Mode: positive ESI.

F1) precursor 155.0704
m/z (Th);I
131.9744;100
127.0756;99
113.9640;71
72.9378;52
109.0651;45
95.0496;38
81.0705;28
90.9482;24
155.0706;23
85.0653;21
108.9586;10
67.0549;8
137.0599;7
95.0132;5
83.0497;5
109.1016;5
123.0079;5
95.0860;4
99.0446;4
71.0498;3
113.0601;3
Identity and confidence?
The ion is C8H11O3+. Much of the strong signal is not assigned to this ion. Eluted at 143 s.

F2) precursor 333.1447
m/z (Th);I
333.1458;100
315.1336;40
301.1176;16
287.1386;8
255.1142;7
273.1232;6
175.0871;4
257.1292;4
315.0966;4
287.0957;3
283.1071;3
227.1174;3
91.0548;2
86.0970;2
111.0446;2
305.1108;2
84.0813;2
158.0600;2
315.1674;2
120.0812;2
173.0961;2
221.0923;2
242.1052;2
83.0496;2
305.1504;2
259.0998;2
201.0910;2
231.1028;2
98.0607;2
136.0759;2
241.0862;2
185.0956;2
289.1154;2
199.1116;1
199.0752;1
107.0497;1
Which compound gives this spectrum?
Likely formula C17H20N2O5 ([M+H]+, ion C17H21N2O5+). Eluted at 149 s.

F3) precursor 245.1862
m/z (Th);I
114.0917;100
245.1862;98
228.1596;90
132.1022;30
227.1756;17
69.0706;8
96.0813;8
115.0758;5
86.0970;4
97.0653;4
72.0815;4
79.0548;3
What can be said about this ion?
[M+H]+ of C12H24N2O3, probably N-(6-aminohexanoyl)-6-aminohexanoic acid, NCCCCCC(=O)NCCCCCC(=O)O. Likely class: Fatty Acyls. Estimated probability 0.73. Eluted at 144 s.
Structure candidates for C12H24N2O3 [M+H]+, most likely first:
  N-(6-aminohexanoyl)-6-aminohexanoic acid, NCCCCCC(=O)NCCCCCC(=O)O, p=0.73
  other, p=0.27
Annotated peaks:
  69.0706 C5H9+
  86.0970 C5H12N+ from *CCCCCN
  96.0813 C6H10N+
  97.0653 C6H9O+
  114.0917 C6H12NO+ from *C(=O)CCCCCN
  115.0758 C6H11O2+ from *CCCCCC(=O)O
  132.1022 C6H14NO2+ from *NCCCCCC(=O)O
  227.1756 C12H23N2O2+
  228.1596 C12H22NO3+
  245.1862 C12H25N2O3+ precursor

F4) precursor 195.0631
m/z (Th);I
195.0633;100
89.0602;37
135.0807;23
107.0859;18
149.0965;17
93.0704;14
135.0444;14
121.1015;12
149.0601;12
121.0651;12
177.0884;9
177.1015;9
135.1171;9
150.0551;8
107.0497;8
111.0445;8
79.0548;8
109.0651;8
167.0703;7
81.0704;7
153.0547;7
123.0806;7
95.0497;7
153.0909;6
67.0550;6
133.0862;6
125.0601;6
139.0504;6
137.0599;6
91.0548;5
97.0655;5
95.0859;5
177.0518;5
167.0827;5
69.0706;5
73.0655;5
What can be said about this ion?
Likely formula C8H12O4 ([M+Na]+, ion C8H12NaO4+). A better scan would help confirm this. Estimated probability 0.75. Eluted at 143 s.
Annotated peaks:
  67.0550 C5H7+
  69.0706 C5H9+
  73.0655 C4H9O+
  79.0548 C6H7+
  81.0704 C6H9+
  89.0602 C4H9O2+
  91.0548 C7H7+
  93.0704 C7H9+
  95.0497 C6H7O+
  97.0655 C6H9O+
  107.0497 C7H7O+
  109.0651 C7H9O+
  111.0445 C6H7O2+
  121.0651 C8H9O+
  125.0601 C7H9O2+
  135.0444 C8H7O2+
  137.0599 C8H9O2+
  153.0547 C8H9O3+
  177.0518 C8H10NaO3+
  195.0633 C8H12NaO4+ precursor

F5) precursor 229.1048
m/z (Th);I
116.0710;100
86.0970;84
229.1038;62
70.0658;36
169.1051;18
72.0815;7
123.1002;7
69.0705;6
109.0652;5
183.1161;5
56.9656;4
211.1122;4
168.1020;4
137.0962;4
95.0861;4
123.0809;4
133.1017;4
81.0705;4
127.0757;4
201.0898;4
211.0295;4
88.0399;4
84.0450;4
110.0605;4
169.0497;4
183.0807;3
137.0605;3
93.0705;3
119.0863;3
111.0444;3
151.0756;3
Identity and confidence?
Fragments with one fitting formula: 86.0970 C5H12N+, 72.0815 C4H10N+, 70.0658 C4H8N+, 69.0705 C5H9+. Eluted at 143 s.

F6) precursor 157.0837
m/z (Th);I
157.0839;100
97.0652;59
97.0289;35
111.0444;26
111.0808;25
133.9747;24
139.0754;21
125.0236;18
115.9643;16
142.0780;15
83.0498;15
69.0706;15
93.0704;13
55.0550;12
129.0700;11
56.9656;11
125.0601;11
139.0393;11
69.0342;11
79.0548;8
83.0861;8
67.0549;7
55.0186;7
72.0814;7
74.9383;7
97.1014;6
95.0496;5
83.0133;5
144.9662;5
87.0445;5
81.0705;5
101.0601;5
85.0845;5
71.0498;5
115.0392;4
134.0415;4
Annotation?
Best ion formula, uncertain: C6H14NaO3+. A better scan would help confirm this. Eluted at 140 s.

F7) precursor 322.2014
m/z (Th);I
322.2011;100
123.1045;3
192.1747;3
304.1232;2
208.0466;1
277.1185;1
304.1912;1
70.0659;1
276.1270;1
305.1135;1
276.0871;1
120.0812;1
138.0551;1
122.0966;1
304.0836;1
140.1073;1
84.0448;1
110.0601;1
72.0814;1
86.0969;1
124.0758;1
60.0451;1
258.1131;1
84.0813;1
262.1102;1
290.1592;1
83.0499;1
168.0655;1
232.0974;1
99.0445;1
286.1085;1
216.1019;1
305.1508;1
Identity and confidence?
Likely formula C18H27NO4 ([M+H]+, ion C18H28NO4+). Estimated probability 0.77. Eluted at 150 s.
Annotated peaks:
  60.0451 C2H6NO+
  70.0659 C4H8N+
  72.0814 C4H10N+
  83.0499 C5H7O+
  84.0448 C4H6NO+
  84.0813 C5H10N+
  86.0969 C5H12N+
  99.0445 C5H7O2+
  110.0601 C6H8NO+
  120.0812 C8H10N+
  122.0966 C8H12N+
  124.0758 C7H10NO+
  138.0551 C7H8NO2+
  140.1073 C8H14NO+
  168.0655 C8H10NO3+
  192.1747 C13H22N+
  304.1912 C18H26NO3+
  322.2011 C18H28NO4+ precursor

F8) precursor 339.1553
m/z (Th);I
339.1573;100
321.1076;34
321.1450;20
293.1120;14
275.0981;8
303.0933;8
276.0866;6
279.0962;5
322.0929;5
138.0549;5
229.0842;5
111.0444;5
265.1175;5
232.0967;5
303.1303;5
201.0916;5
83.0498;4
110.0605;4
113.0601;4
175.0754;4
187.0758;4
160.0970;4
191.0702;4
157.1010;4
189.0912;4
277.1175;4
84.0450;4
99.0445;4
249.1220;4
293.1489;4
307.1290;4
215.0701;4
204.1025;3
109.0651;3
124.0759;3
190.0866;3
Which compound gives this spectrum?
The ion is C16H23N2O6+. Another ion of the same compound would help confirm this. Estimated probability 0.97. Eluted at 139 s.
Annotated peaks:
  83.0498 C5H7O+
  84.0450 C4H6NO+
  99.0445 C5H7O2+
  109.0651 C7H9O+
  110.0605 C6H8NO+
  111.0444 C6H7O2+
  113.0601 C6H9O2+
  124.0759 C7H10NO+
  138.0549 C7H8NO2+
  157.1010 C12H13+
  160.0970 C7H14NO3+
  175.0754 C11H11O2+
  187.0758 C12H11O2+
  189.0912 C12H13O2+
  190.0866 C11H12NO2+
  191.0702 C11H11O3+
  201.0916 C13H13O2+
  204.1025 C12H14NO2+
  215.0701 C13H11O3+
  232.0967 C13H14NO3+
  276.0866 C14H14NO5+
  307.1290 C15H19N2O5+
  321.1450 C16H21N2O5+
  339.1573 C16H23N2O6+ precursor

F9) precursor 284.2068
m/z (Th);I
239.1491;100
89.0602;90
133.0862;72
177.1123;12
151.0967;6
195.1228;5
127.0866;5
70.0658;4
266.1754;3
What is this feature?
Tentatively 3,6,9,12,15-Pentaoxaheptadecan-1-ol, CCOCCOCCOCCOCCOCCO (C12H26O6, [M+NH4]+). Likely class: Organooxygen compounds. Estimated probability 0.54. Eluted at 153 s.
Structure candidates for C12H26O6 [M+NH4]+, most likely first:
  3,6,9,12,15-Pentaoxaheptadecan-1-ol, CCOCCOCCOCCOCCOCCO, p=0.54
  other, p=0.46
Annotated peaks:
  89.0602 C4H9O2+
  133.0862 C6H13O3+
  151.0967 C6H15O4+
  195.1228 C8H19O5+
  239.1491 C10H23O6+

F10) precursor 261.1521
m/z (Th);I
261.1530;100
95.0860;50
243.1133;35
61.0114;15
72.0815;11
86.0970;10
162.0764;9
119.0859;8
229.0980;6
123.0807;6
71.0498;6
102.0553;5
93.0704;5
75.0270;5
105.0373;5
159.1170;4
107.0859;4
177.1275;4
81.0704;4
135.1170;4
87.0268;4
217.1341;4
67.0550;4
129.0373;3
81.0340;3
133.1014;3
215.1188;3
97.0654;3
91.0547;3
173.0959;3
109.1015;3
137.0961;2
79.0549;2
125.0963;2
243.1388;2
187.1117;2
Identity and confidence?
Fragments with one fitting formula: 109.1015 C8H13+, 97.0654 C6H9O+, 95.0860 C7H11+, 81.0704 C6H9+, 72.0815 C4H10N+, 71.0498 C4H7O+. Eluted at 147 s.

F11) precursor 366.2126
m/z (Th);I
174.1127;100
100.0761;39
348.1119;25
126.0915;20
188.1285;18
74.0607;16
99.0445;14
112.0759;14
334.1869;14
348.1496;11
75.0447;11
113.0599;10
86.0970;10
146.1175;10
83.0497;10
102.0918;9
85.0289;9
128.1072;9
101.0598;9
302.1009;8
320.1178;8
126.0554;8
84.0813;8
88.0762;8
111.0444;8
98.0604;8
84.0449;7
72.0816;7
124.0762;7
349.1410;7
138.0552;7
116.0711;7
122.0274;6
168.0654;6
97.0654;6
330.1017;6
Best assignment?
Likely formula C16H31NO8 ([M+H]+, ion C16H32NO8+). Estimated probability 0.84. Eluted at 144 s.
Annotated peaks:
  72.0816 C4H10N+
  74.0607 C3H8NO+
  75.0447 C3H7O2+
  83.0497 C5H7O+
  84.0449 C4H6NO+
  84.0813 C5H10N+
  85.0289 C4H5O2+
  86.0970 C5H12N+
  88.0762 C4H10NO+
  97.0654 C6H9O+
  98.0604 C5H8NO+
  99.0445 C5H7O2+
  100.0761 C5H10NO+
  101.0598 C5H9O2+
  102.0918 C5H12NO+
  111.0444 C6H7O2+
  112.0759 C6H10NO+
  113.0599 C6H9O2+
  116.0711 C5H10NO2+
  124.0762 C7H10NO+
  126.0554 C6H8NO2+
  126.0915 C7H12NO+
  128.1072 C7H14NO+
  138.0552 C7H8NO2+
  146.1175 C7H16NO2+
  168.0654 C8H10NO3+
  174.1127 C8H16NO3+
  188.1285 C9H18NO3+
  334.1869 C15H28NO7+

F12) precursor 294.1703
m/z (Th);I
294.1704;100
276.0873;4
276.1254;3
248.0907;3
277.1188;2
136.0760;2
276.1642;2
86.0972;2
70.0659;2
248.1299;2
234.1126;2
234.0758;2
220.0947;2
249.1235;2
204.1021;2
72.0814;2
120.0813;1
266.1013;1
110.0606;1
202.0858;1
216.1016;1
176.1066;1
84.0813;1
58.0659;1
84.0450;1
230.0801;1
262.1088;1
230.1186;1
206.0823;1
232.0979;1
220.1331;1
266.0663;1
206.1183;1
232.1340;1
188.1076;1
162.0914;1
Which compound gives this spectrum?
Best ion formula, uncertain: C16H24NO4+. Estimated probability 0.82. Eluted at 146 s.
Annotated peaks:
  58.0659 C3H8N+
  70.0659 C4H8N+
  72.0814 C4H10N+
  84.0450 C4H6NO+
  84.0813 C5H10N+
  86.0972 C5H12N+
  110.0606 C6H8NO+
  120.0813 C8H10N+
  136.0760 C8H10NO+
  162.0914 C10H12NO+
  176.1066 C11H14NO+
  188.1076 C12H14NO+
  204.1021 C12H14NO2+
  206.0823 C11H12NO3+
  206.1183 C12H16NO2+
  220.1331 C13H18NO2+
  230.1186 C14H16NO2+
  232.0979 C13H14NO3+
  232.1340 C14H18NO2+
  234.1126 C13H16NO3+
  294.1704 C16H24NO4+ precursor

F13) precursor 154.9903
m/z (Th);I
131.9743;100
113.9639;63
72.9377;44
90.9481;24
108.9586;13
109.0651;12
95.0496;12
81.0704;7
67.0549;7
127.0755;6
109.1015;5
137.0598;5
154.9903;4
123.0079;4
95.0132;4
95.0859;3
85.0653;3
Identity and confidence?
Reads as inorganic or metal-containing ion. Estimated probability 0.80. Eluted at 151 s.

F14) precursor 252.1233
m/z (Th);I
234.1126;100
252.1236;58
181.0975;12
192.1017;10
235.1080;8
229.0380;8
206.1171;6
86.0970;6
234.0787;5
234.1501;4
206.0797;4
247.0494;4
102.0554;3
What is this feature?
Likely formula C13H17NO4 ([M+H]+, ion C13H18NO4+). A better scan would help confirm this. Estimated probability 0.86. Eluted at 142 s.
Annotated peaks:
  86.0970 C5H12N+
  192.1017 C11H14NO2+
  234.1126 C13H16NO3+
  252.1236 C13H18NO4+ precursor

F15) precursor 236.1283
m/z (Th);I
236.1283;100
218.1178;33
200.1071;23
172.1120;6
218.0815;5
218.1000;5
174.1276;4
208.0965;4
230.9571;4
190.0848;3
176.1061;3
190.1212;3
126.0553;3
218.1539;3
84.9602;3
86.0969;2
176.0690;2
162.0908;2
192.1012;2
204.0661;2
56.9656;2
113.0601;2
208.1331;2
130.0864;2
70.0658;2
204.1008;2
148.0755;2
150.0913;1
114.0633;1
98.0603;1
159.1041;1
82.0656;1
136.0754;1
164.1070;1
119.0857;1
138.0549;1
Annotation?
The ion is C13H18NO3+. A better scan would help confirm this. Estimated probability 0.95. Eluted at 149 s.
Annotated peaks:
  70.0658 C4H8N+
  86.0969 C5H12N+
  98.0603 C5H8NO+
  113.0601 C6H9O2+
  126.0553 C6H8NO2+
  130.0864 C6H12NO2+
  148.0755 C9H10NO+
  150.0913 C9H12NO+
  172.1120 C12H14N+
  174.1276 C12H16N+
  200.1071 C13H14NO+
  208.1331 C12H18NO2+
  218.1178 C13H16NO2+
  236.1283 C13H18NO3+ precursor

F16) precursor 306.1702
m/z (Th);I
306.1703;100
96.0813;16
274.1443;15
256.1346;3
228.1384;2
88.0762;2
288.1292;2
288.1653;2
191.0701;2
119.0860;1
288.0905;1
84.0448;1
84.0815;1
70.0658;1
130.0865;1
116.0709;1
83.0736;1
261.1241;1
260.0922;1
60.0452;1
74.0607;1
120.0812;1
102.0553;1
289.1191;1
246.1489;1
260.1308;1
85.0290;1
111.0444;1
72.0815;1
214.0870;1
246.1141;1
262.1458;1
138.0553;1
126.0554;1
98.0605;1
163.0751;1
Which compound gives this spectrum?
Likely formula C17H23NO4 ([M+H]+, ion C17H24NO4+). Estimated probability 0.76. Eluted at 142 s.
Structure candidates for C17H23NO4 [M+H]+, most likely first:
  COC1CC=C2CCN3CCCC4(O)COC(=O)C=C4C23C1, p=0.18
  other, p=0.82
Annotated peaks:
  60.0452 C2H6NO+
  70.0658 C4H8N+
  72.0815 C4H10N+
  74.0607 C3H8NO+
  84.0448 C4H6NO+
  84.0815 C5H10N+
  85.0290 C4H5O2+
  88.0762 C4H10NO+
  96.0813 C6H10N+
  98.0605 C5H8NO+
  102.0553 C4H8NO2+
  111.0444 C6H7O2+
  116.0709 C5H10NO2+
  119.0860 C9H11+
  120.0812 C8H10N+
  126.0554 C6H8NO2+
  130.0865 C6H12NO2+
  138.0553 C7H8NO2+
  163.0751 C10H11O2+
  191.0701 C11H11O3+
  228.1384 C15H18NO+
  246.1141 C14H16NO3+
  246.1489 C15H20NO2+
  256.1346 C16H18NO2+
  274.1443 C16H20NO3+
  306.1703 C17H24NO4+ precursor

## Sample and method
Source given for the study: environmental samples
Method: laboratory 7
Material: algae extract 5% in marine DOM
Extract: PPL solid-phase extraction
Data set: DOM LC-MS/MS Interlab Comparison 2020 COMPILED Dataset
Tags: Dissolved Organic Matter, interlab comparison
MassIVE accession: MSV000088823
